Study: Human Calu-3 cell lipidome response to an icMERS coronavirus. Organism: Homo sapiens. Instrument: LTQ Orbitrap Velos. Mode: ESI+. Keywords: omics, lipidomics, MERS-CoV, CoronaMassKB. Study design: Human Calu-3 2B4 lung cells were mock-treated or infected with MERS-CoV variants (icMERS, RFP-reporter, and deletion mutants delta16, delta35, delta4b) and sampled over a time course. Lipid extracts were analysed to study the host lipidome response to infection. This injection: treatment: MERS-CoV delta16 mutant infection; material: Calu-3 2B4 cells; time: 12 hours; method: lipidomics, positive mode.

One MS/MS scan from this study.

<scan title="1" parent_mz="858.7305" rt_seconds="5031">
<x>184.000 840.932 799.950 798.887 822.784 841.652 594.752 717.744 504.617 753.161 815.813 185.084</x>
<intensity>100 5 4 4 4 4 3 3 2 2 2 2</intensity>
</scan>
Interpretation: Tentatively the lipid PC O-42:1 (C50H100NO7P, [M+H]+). This scan alone may not settle the call. Confidence 0.69.
